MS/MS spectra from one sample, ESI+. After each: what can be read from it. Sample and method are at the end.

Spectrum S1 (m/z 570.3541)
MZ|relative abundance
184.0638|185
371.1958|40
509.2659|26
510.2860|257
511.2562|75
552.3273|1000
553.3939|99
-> Composition C30H53NO7P+; not identified further. This scan alone may not settle the call. Much of the strong signal is not assigned to this ion. It comes off at 7.2 min.

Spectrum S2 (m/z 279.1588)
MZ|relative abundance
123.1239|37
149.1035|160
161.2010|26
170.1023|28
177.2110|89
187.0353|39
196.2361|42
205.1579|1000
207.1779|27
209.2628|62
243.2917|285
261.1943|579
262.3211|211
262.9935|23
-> Tentative composition C16H23O4+. It comes off at 8.2 min.

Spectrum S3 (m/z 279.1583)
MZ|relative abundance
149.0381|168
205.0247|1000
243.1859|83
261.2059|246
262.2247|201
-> Tentative composition C16H23O4+. Much of the strong signal is not assigned to this ion. It comes off at 7.5 min.

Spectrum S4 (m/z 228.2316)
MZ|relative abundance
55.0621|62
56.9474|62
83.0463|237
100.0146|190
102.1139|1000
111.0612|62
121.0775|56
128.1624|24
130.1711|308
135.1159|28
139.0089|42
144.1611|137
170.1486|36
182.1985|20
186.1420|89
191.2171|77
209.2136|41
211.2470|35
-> Tentative composition C14H30NO+. This scan alone may not settle the call. It comes off at 7.5 min.

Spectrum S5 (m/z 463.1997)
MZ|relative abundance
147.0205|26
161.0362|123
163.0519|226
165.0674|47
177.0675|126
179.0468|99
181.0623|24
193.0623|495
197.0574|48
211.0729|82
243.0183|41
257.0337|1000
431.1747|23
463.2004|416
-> Candidate ion formulas, none certain: C21H37O7P2+, score 0.24. It comes off at 7.9 min.

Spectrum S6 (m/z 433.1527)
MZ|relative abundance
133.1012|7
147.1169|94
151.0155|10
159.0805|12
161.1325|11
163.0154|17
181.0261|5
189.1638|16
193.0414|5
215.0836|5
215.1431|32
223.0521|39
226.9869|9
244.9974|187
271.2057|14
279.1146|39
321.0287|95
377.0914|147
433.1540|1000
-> Precursor loses C4H8 to 377.0914. Low-mass fragments fit 161.1325 C12H17+, 147.1169 C11H15+. Candidate ion formulas, none certain: C19H31O7P2+, score 0.43; C24H27NaO4P+, score 0.12. It comes off at 7.5 min.

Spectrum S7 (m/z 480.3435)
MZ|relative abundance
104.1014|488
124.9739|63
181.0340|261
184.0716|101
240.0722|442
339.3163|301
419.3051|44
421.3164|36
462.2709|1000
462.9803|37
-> Tentative composition C24H51NO6P+. This scan alone may not settle the call. It comes off at 8.0 min.

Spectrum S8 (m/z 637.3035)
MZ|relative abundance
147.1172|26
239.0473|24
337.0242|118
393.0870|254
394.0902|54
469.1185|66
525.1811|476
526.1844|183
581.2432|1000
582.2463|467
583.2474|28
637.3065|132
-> Tentative composition C33H51O8P2+. Confidence 0.58. It comes off at 7.7 min.
Possible structures for C33H50O8P2 [M+H]+ (probability): CC(C)(C)c1ccc(OP2(=O)OCC3(CO2)COP(=O)(Oc2ccc(C(C)(C)C)cc2C(C)(C)C)OC3)c(C(C)(C)C)c1: 47%; something else: 53%
Peak assignments: 637.3065 C33H51O8P2+ precursor; 581.2432 C29H43O8P2+ (C4H8 lost); 525.1811 C25H35O8P2+; 469.1185 C21H27O8P2+; 393.0870 C15H23O8P2+; 337.0242 C11H15O8P2+

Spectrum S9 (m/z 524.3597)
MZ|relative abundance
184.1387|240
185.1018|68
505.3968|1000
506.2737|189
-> Tentative composition C26H53NO7P+. What was isolated is the M+2 isotope of that ion. It comes off at 7.6 min.

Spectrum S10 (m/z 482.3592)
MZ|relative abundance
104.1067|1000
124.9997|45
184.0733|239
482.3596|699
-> Probably LPC O-16:0, C24H52NO6P, as [M+H]+. Confidence 0.84. It comes off at 8.1 min.
Peak assignments: 482.3596 C24H53NO6P+ precursor; 184.0733 C5H15NO4P+; 124.9997 C2H6O4P+; 104.1067 C5H14NO+

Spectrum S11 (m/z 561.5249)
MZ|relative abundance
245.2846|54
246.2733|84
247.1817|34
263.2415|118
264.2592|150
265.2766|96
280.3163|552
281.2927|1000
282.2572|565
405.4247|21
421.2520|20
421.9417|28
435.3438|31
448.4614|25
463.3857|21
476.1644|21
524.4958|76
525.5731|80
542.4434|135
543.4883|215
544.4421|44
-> Tentative composition C36H67N2O2+. What was isolated is the M+2 isotope of that ion. It comes off at 8.2 min.

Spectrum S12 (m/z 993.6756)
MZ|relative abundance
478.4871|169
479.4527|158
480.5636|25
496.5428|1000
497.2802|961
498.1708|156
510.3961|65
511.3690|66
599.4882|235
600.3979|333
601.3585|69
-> Tentative composition C48H101N2O14P2+. What was isolated is the M+2 isotope of that ion. Confidence 0.87. It comes off at 7.5 min.

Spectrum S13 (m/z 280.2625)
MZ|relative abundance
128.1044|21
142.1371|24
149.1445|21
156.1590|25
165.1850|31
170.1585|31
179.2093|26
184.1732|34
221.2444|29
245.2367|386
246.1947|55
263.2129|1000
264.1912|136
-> Composition C18H34NO+; not identified further. This scan alone may not settle the call. Much of the strong signal is not assigned to this ion. It comes off at 8.3 min.

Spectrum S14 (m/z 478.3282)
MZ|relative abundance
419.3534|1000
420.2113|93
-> Tentative composition C24H49NO6P+. It comes off at 7.4 min.

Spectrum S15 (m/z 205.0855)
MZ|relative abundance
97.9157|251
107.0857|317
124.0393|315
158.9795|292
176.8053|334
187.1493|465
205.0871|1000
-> Tentative composition C12H13O3+. This scan alone may not settle the call. It comes off at 7.3 min.

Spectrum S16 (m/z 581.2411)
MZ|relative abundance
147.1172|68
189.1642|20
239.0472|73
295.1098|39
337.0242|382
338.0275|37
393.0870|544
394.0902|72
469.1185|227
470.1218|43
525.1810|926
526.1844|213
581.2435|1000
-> Precursor loses C4H8 to 525.1810. Low-mass fragments fit 147.1172 C11H15+. It comes off at 7.8 min.

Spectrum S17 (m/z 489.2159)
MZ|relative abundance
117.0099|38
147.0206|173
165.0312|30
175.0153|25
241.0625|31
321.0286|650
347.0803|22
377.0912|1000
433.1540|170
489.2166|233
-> Precursor loses C4H8 to 433.1540. Candidate ion formulas, none certain: C23H39O7P2+, score 0.15. It comes off at 7.3 min.

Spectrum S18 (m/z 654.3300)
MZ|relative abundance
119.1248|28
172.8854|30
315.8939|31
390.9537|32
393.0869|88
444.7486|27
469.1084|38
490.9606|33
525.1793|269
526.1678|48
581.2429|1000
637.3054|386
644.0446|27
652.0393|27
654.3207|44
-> Tentative composition C33H54NO8P2+. Confidence 0.58. It comes off at 7.8 min.
Possible structures for C33H50O8P2 [M+NH4]+ (probability): CC(C)(C)c1ccc(OP2(=O)OCC3(CO2)COP(=O)(Oc2ccc(C(C)(C)C)cc2C(C)(C)C)OC3)c(C(C)(C)C)c1: 33%; something else: 67%
Peak assignments: 637.3054 C33H51O8P2+ (NH3 lost); 581.2429 C29H43O8P2+ (C4H11N lost); 525.1793 C25H35O8P2+; 393.0869 C15H23O8P2+

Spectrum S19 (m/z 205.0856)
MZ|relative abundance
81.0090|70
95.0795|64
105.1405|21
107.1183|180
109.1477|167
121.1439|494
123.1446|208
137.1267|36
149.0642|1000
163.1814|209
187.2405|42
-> Tentative composition C12H13O3+. This scan alone may not settle the call. Much of the strong signal is not assigned to this ion. It comes off at 8.2 min.

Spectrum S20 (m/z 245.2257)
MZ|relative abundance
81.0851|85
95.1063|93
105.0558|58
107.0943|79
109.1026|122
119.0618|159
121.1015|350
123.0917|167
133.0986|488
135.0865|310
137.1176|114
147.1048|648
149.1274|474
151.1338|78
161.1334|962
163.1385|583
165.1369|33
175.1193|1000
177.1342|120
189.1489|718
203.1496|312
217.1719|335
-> Composition C18H29+; not identified further. Another ion of the same compound would help confirm this. Much of the strong signal is not assigned to this ion. It comes off at 8.2 min.

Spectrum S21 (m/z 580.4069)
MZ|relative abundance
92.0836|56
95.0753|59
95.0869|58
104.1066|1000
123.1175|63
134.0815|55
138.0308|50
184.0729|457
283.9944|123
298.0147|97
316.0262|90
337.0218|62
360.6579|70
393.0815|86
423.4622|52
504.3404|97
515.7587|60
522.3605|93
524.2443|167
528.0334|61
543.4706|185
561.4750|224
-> Tentative composition C28H59N3O7P+. This scan alone may not settle the call. Confidence 0.72. It comes off at 7.7 min.
Peak assignments: 184.0729 C5H15NO4P+; 138.0308 C3H9NO3P+; 134.0815 C5H12NO3+; 123.1175 C9H15+; 104.1066 C5H14NO+

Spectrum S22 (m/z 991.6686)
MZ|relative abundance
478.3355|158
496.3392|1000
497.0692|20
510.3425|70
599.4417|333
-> Composition C48H101N2O14P2+; not identified further. This scan alone may not settle the call. Confidence 0.96. It comes off at 7.5 min.
Peak assignments: 599.4417 C29H64N2O8P+; 496.3392 C24H51NO7P+

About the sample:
Organism or sample type: Homo sapiens
Study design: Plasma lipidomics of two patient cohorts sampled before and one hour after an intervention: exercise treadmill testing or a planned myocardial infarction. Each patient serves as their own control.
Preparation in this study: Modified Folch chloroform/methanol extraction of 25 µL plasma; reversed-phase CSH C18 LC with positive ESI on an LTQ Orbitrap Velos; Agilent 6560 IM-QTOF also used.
Extract: modified Folch chloroform/methanol
Method: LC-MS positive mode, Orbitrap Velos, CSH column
Material: plasma
Data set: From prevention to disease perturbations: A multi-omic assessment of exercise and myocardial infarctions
